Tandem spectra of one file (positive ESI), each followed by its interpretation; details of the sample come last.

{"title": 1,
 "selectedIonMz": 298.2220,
 "msms": [[87.0446, 23, "C4H7O2+"], [89.0602, 52, "C4H9O2+"], [103.0756, 9, "C5H11O2+"], [133.0860, 32], [151.0961, 5, "C6H15O4+"], [177.1117, 6], [195.1227, 100, "C8H19O5+"], [253.1648, 19, "C11H25O6+ (C2H7N lost)"], [280.1192, 6], [280.2264, 8]]}
Assignment: Ion formula probably C13H32NO6+. Estimated probability 0.61. RT = 3.1 min

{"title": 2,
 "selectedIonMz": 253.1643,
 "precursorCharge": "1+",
 "msms": [[89.0602, 71, "C4H9O2+"], [93.0702, 31, "C7H9+"], [95.0609, 38], [103.0758, 100, "C5H11O2+"], [133.0862, 38], [147.0812, 31], [161.0957, 32], [175.1115, 31], [189.0909, 52], [235.0969, 52]]}
Assignment: Likely formula C11H24O6 ([M+H]+, ion C11H25O6+). Estimated probability 0.86. RT = 3.4 min

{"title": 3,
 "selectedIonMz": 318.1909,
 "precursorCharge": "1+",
 "msms": [[86.0969, 29, "C5H12N+"], [132.1018, 15, "C6H14NO2+"], [137.0597, 16, "C8H9O2+"], [159.1128, 100, "C7H15N2O2+"], [173.1285, 22, "C8H17N2O2+"], [187.1078, 35], [219.1338, 33], [237.1122, 12], [265.1081, 15], [283.1175, 18]]}
Assignment: Ion formula probably C16H24N5O2+. The call may need more than this one scan. Estimated probability 0.61. RT = 3.4 min

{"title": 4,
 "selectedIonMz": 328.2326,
 "msms": [[86.0970, 58], [89.0602, 100, "C4H9O2+"], [90.0635, 29], [103.0394, 15, "C4H7O3+"], [116.0709, 96], [133.0860, 50], [134.0893, 24], [185.1648, 62], [213.1598, 20], [283.1750, 19, "C12H27O7+ (C2H7N lost)"]]}
Assignment: Ion formula probably C14H34NO7+. This scan alone may not settle the call. Estimated probability 0.87. RT = 3.1 min

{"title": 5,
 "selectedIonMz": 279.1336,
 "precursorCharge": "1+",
 "msms": [[147.0917, 100, "C9H11N2+"], [149.0233, 2], [177.0526, 2], [188.0945, 1], [203.1181, 4, "C12H15N2O+ (C2H4O3 lost)"], [215.1068, 1], [219.0565, 4], [247.0718, 2], [247.1078, 12, "C13H15N2O3+ (CH4O lost)"], [261.1185, 2]]}
Assignment: [M+H]+ of C14H18N2O4; best candidate, uncertain: alpha-ribazole, Cc1cc2ncn(C3OC(CO)C(O)C3O)c2cc1C. Estimated probability 0.69. RT = 3.2 min.
Chance of each structure for C14H18N2O4 [M+H]+: 0.69 alpha-ribazole, Cc1cc2ncn(C3OC(CO)C(O)C3O)c2cc1C | 0.31 something else

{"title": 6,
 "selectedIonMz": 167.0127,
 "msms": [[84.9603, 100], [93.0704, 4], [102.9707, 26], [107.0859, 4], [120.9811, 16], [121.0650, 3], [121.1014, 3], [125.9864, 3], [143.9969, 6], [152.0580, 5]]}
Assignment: Reads as inorganic or metal-containing ion. Estimated probability 0.80. RT = 3.6 min

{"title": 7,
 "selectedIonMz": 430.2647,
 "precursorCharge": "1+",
 "msms": [[86.0970, 100, "C5H12N+"], [87.0447, 27, "C4H7O2+"], [89.0601, 38, "C4H9O2+"], [103.0394, 25, "C4H7O3+"], [133.0861, 30], [143.1178, 19, "C7H15N2O+"], [331.1172, 23], [349.1288, 25], [377.1219, 41], [395.1369, 29]]}
Assignment: Likely formula C19H35N5O6 ([M+H]+, ion C19H36N5O6+). This scan alone may not settle the call. Estimated probability 0.85. RT = 3.5 min

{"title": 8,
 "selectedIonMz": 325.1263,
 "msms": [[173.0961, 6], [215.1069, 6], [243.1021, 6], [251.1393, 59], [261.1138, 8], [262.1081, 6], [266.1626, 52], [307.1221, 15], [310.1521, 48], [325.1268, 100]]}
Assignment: Ion formula probably C14H22NaO7+. This scan alone may not settle the call. RT = 3.5 min

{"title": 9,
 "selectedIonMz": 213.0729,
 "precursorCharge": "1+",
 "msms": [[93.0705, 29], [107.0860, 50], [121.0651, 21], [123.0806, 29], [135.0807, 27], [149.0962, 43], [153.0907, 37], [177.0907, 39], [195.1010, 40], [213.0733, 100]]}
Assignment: No confident match or formula. RT = 3.1 min

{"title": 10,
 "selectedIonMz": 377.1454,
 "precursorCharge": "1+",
 "msms": [[99.0448, 9, "C5H7O2+"], [172.0871, 7, "C10H10N3+"], [216.0773, 7, "C11H10N3O2+"], [243.0881, 88, "C12H11N4O2+"], [271.0710, 9, "C14H11N2O4+"], [289.0818, 19, "C14H13N2O5+ (C3H8N2O lost)"], [317.0767, 29, "C15H13N2O6+ (C2H8N2 lost)"], [331.0921, 25, "C16H15N2O6+ (CH6N2 lost)"], [359.1248, 8], [377.1455, 100, "C17H21N4O6+ (precursor)"]]}
Assignment: [M+H]+ of C17H20N4O6; best candidate, uncertain: Riboflavin, Cc1cc2nc3c(=O)[nH]c(=O)nc-3n(CC(O)C(O)C(O)CO)c2cc1C. Likely class: Pteridines and derivatives. Estimated probability 0.58. RT = 3.6 min.
Chance of each structure for C17H20N4O6 [M+H]+: 0.58 Riboflavin, Cc1cc2nc3c(=O)[nH]c(=O)nc-3n(CC(O)C(O)C(O)CO)c2cc1C | 0.09 Cc1cc2nc3[nH]c(=O)n(CC(O)C(O)C(O)CO)c(=O)c3nc2cc1C | 0.08 Cc1cc2nc(-c3nnco3)c(=O)n(CC(O)C(O)C(O)CO)c2cc1C | 0.08 Cc1cccc2c1nc1c(=O)n(C)c(=O)nc-1n2CC(O)C(O)C(O)CO | 0.17 something else

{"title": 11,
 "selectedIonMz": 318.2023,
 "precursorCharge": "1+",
 "msms": [[86.0970, 13, "C5H12N+"], [87.0558, 9, "C3H7N2O+"], [114.0916, 9, "C6H12NO+"], [132.1020, 4, "C6H14NO2+"], [159.1128, 100, "C7H15N2O2+"], [173.1285, 12, "C8H17N2O2+"], [187.1078, 21, "C8H15N2O3+"], [201.1234, 5, "C9H17N2O3+"], [283.1170, 3], [318.2066, 3]]}
Assignment: Likely formula C14H27N3O5 ([M+H]+, ion C14H28N3O5+). Likely class: Carboxylic acids and derivatives. Estimated probability 0.97. RT = 3.3 min.
Chance of each structure for C14H27N3O5 [M+H]+: 0.25 Ser-Val-Leu, CC(C)CC(NC(=O)C(NC(=O)C(N)CO)C(C)C)C(=O)O | 0.12 Ser-Val-Ile, CCC(C)C(NC(=O)C(NC(=O)C(N)CO)C(C)C)C(=O)O | 0.63 something else

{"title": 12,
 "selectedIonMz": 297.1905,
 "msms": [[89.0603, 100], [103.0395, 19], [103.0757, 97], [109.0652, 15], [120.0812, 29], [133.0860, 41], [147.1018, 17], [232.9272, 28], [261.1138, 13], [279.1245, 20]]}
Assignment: Small ions: 147.1018 C7H15O3+, 109.0652 C7H9O+, 103.0757 C5H11O2+, 89.0603 C4H9O2+. Commonly read as 89.0603 (polyethylene glycol unit), though other structures fit. Candidate ion formulas, none certain: C13H29O7+, score 0.43. RT = 3.5 min

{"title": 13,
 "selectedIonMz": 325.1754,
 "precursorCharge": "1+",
 "msms": [[171.0898, 1], [182.1169, 1, "C10H16NO2+"], [197.0919, 2, "C9H13N2O3+"], [234.1124, 1, "C13H16NO3+ (C3H9NO2 lost)"], [251.1389, 28, "C13H19N2O3+ (C3H6O2 lost)"], [266.1623, 23, "C14H22N2O3+•"], [295.1275, 2], [307.1208, 2], [310.1519, 19, "C15H22N2O5+•"], [325.1757, 100, "C16H25N2O5+ (precursor)"]]}
Assignment: Ion formula probably C16H25N2O5+. Estimated probability 0.69. RT = 3.5 min

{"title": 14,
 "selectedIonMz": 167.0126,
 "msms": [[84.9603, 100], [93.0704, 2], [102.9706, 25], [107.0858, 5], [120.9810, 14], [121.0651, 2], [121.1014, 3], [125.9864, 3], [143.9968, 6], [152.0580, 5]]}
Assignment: Reads as inorganic or metal-containing ion. Estimated probability 0.80. RT = 3.2 min

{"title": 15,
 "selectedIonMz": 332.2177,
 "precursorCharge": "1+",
 "msms": [[86.0970, 9, "C5H12N+"], [101.0713, 13, "C4H9N2O+"], [128.1072, 6, "C7H14NO+"], [129.1023, 5, "C6H13N2O+"], [173.1285, 100, "C8H17N2O2+"], [187.1442, 8, "C9H19N2O2+"], [201.1233, 24, "C9H17N2O3+"], [251.0910, 4], [279.1224, 5], [297.0968, 5]]}
Assignment: Likely formula C15H29N3O5 ([M+H]+, ion C15H30N3O5+). Estimated probability 0.93. RT = 3.3 min.
Chance of each structure for C15H29N3O5 [M+H]+: 0.21 Thr-Val-Leu, CC(C)CC(NC(=O)C(NC(=O)C(N)C(C)O)C(C)C)C(=O)O | 0.09 Thr-Val-Ile, CCC(C)C(NC(=O)C(NC(=O)C(N)C(C)O)C(C)C)C(=O)O | 0.70 something else

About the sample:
Source given for the study: environmental samples
Acquired on: Q Exactive
Sample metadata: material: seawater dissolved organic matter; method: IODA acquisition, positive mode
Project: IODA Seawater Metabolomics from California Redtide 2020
